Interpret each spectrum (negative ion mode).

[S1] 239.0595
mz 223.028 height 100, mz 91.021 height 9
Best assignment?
Tentative formulas, best first: C11H12ClN2O2- 0.68. The first would be C11H13ClN2O2 as [M-H]-. Retention 1 s.

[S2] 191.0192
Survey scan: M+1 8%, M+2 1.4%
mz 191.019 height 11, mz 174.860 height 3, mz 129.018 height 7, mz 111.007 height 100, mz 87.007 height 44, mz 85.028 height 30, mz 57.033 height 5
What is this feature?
The ion is C6H7O7-. A better scan would help confirm this. Retention 10 s.

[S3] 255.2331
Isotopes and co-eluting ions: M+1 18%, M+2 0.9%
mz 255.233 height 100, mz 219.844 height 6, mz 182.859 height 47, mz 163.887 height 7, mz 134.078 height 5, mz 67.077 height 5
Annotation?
The ion is C16H31O2-. Retention 10 s.

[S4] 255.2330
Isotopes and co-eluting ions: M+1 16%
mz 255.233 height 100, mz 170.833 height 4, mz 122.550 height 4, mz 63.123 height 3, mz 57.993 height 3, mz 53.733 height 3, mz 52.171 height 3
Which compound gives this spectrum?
The ion is C16H31O2-. A better scan would help confirm this. Retention 1 s.

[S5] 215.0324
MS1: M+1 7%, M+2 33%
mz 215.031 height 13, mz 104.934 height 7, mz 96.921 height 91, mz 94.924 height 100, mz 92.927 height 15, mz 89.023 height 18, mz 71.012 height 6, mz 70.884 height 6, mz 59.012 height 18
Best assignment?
Likely inorganic or metal-containing ion. Estimated probability 0.80. Retention 11 s.

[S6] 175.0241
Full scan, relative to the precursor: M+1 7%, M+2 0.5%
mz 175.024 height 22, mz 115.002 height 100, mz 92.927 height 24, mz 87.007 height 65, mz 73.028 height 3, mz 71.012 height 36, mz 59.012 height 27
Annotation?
Best ion formula, uncertain: C6H7O6-. This spectrum alone may not be enough to confirm it. Retention 11 s.

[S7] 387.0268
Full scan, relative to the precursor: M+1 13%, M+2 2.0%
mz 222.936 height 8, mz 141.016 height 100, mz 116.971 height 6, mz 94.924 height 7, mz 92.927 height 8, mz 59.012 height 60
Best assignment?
Likely salt cluster ion: C10H15O10Na4-. Estimated probability 0.85. Retention 13 s.

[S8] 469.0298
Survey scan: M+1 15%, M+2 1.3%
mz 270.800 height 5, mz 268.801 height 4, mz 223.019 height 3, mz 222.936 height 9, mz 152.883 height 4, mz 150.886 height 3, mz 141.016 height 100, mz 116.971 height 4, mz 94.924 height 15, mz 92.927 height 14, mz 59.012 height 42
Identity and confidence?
Likely salt cluster ion: C12H18O12Na5-. Estimated probability 0.92. Retention 13 s.

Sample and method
Organism or sample type: Homo sapiens
MS platform: Thermo Scientific Q Exactive Orbitrap
Sample: material: cerebrospinal fluid; treatment: intracerebroventricular transplantation of allogeneic neural stem cells; method: lipidomics negative mode; clinical group: secondary progressive multiple sclerosis; time: run-in start (before transplantation); time group: START
Study: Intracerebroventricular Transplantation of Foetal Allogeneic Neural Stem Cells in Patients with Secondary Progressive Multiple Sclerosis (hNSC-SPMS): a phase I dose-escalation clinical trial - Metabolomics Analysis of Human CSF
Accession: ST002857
